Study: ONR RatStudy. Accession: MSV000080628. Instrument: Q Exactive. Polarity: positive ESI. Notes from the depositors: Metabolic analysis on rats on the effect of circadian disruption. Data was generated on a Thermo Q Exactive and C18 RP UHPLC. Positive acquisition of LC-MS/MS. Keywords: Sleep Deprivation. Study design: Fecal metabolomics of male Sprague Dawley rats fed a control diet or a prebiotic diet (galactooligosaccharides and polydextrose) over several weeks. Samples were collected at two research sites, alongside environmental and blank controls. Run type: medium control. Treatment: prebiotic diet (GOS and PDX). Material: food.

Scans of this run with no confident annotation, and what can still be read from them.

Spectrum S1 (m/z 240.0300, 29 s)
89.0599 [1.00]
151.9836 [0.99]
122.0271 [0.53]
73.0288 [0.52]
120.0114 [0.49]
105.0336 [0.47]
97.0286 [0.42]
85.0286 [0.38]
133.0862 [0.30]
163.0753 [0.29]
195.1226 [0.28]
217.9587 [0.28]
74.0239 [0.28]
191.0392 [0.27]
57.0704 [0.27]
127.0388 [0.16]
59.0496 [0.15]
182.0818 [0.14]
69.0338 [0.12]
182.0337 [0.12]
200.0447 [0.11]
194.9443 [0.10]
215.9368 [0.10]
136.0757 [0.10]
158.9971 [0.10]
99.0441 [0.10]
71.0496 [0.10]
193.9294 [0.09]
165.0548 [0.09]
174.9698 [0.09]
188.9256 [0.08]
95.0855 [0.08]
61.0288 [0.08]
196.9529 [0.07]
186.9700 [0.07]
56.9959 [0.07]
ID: By mass alone: 89.0599 C4H9O2+, 85.0286 C4H5O2+, 74.0239 C2H4NO2+, 73.0288 C3H5O2+, 61.0288 C2H5O2+, 59.0496 C3H7O+. Possible markers: 89.0599 (polyethylene glycol unit).

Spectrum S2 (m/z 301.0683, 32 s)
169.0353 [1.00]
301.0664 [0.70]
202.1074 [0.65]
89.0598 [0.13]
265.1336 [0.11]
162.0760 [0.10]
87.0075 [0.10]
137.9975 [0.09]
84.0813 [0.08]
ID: By mass alone: 89.0598 C4H9O2+, 87.0075 C3H3O3+, 84.0813 C5H10N+.

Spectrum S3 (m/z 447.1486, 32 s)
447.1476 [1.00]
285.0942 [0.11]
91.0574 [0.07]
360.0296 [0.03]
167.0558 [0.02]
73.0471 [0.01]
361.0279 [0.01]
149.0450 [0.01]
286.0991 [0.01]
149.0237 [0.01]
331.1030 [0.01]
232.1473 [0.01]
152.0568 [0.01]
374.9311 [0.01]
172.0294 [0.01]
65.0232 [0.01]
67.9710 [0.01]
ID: Neutral losses: C6H10O5 to 285.0942. Formula candidates: C24H23N4O3S+ 0.11.

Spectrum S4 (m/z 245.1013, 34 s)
99.0441 [1.00] "C5H7O2+ (loss of C6H10O4)"
69.0338 [0.58] "C4H5O+ (loss of C7H12O5)"
245.0990 [0.21]
129.0548 [0.20] "C6H9O3+ (loss of C5H8O3)"
83.0494 [0.07] "C5H7O+ (loss of C6H10O5)"
181.0972 [0.06]
71.0494 [0.06] "C4H7O+ (loss of C7H10O5)"
204.9299 [0.06]
174.0358 [0.05]
57.0341 [0.05] "C3H5O+ (loss of C8H12O5)"
90.8780 [0.04]
ID: Tentative composition C11H17O6+. Confidence 0.57.
Structure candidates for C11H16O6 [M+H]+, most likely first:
- C=C(O)CCC(=O)OC1COC2C(O)COC12 (0.18)
- not listed (0.82)

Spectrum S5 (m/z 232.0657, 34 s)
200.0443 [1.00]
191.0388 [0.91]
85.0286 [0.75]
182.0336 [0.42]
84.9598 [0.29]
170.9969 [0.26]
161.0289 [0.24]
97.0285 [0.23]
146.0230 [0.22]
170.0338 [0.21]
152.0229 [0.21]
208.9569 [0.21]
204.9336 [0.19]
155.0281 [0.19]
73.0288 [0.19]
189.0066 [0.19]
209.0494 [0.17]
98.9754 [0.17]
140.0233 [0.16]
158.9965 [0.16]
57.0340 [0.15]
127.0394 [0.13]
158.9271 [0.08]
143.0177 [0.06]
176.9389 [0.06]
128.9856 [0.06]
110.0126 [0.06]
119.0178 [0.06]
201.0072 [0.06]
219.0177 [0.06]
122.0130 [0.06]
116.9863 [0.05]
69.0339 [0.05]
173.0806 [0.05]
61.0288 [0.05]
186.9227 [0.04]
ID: By mass alone: 127.0394 C6H7O3+, 85.0286 C4H5O2+, 73.0288 C3H5O2+, 69.0339 C4H5O+, 57.0340 C3H5O+.

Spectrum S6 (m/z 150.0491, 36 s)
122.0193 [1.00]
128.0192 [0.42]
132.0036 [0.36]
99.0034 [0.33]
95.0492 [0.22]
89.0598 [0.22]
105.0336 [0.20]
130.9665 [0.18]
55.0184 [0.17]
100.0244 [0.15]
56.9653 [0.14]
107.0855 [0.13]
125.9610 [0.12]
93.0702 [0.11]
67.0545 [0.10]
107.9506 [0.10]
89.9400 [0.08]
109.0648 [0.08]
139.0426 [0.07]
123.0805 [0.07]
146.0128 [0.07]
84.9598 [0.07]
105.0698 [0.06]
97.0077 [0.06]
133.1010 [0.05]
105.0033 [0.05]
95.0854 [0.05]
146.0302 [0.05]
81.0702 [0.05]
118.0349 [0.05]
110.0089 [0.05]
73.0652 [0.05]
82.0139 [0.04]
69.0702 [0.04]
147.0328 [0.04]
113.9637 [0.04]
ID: By mass alone: 105.0698 C8H9+.

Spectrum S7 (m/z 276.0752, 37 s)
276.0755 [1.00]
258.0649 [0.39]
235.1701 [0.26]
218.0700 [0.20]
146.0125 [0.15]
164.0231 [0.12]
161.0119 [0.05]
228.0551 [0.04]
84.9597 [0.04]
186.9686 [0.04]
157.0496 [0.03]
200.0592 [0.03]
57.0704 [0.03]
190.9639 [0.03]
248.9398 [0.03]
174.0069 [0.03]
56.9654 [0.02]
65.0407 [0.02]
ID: Reads as metal adduct ion. Confidence 0.52.

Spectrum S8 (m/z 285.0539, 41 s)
188.0707 [1.00] "C11H10NO2+ (*C(Cc1c[nH]c2ccccc12)C(=O)O)"
146.0601 [0.23] "C9H8NO+ (loss of C2H5NO4S)"
205.0975 [0.19] "C11H13N2O2+ (*NC(Cc1c[nH]c2ccccc12)C(=O)O)"
189.0740 [0.16]
159.0916 [0.04] "C10H11N2+ tryptophan immonium"
206.1009 [0.04]
144.0808 [0.02]
89.0600 [0.02]
71.0859 [0.02]
203.0822 [0.01]
118.0653 [0.01]
147.0636 [0.01]
57.0704 [0.01]
ID: Likely 3-(1H-indol-3-yl)-2-(sulfoamino)propanoic acid, O=C(O)C(Cc1c[nH]c2ccccc12)NS(=O)(=O)O (C11H12N2O5S, [M+H]+). Confidence 0.71.
Structure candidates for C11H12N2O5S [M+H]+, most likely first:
- 3-(1H-indol-3-yl)-2-(sulfoamino)propanoic acid, O=C(O)C(Cc1c[nH]c2ccccc12)NS(=O)(=O)O (0.71)
- not listed (0.29)

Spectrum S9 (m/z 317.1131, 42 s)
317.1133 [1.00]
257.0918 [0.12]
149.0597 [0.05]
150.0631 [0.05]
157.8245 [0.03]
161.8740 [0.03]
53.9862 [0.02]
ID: Neutral losses: C2H4O2 to 257.0918. Formula candidates: C16H17N2O5+ 0.53. The first would be C16H16N2O5 as [M+H]+. If C16H17N2O5+: main product ions: 257.0918 C14H13N2O3+, 149.0597 C9H9O2+.

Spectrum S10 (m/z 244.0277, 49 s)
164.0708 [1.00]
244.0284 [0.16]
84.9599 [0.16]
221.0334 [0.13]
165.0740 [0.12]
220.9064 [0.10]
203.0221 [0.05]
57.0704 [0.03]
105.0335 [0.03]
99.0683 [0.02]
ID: Neutral losses: SO3 to 164.0708. Formula candidates: C9H10NO5S+ 0.28.

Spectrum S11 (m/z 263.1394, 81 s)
70.0655 [1.00] "C4H8N+ (loss of C10H11NO3)"
263.1387 [0.16] "C14H19N2O3+ (precursor)"
223.0295 [0.10]
71.0689 [0.04]
84.9597 [0.03]
139.0391 [0.03]
231.0170 [0.03]
ID: Likely Prolylyphenylalanine, O=C(O)C(Cc1ccccc1)NC(=O)C1CCCN1 or a close isomer (C14H18N2O3, [M+H]+). Confidence 0.74.
Structure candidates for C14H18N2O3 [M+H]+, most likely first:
- Prolylyphenylalanine, O=C(O)C(Cc1ccccc1)NC(=O)C1CCCN1 (0.74)
- not listed (0.26)

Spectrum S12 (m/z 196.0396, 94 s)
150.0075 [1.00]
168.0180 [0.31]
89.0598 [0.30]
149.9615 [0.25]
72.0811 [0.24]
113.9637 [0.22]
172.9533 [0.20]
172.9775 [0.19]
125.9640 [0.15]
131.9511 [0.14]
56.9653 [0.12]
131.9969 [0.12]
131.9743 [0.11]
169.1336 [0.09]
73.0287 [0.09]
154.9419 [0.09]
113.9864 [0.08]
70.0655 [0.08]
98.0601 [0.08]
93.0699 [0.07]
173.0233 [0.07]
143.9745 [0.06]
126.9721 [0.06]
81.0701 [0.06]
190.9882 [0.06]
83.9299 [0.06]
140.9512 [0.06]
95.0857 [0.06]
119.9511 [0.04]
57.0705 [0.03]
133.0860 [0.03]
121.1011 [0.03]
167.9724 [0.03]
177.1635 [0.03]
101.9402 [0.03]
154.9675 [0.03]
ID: By mass alone: 73.0287 C3H5O2+.

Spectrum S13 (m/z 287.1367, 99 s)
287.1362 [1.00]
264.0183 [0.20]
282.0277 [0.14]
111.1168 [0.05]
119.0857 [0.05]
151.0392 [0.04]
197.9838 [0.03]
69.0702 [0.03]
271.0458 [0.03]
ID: The ion is C14H20N2NaO3+. This ion alone may not settle the call.

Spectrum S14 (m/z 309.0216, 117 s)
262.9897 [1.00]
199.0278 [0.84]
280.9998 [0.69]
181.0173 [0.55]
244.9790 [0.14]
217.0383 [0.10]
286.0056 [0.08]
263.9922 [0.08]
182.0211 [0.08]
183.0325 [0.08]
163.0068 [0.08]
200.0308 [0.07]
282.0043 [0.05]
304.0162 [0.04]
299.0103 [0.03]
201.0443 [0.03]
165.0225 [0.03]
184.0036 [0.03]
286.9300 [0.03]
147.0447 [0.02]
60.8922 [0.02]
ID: Reads as calcium adduct ion (CaC11H13N2O4S+). Confidence 0.67.

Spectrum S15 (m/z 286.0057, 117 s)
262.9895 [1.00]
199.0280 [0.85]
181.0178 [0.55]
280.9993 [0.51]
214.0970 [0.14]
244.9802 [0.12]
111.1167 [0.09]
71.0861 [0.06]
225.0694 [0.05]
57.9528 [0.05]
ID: By mass alone: 71.0861 C5H11+.
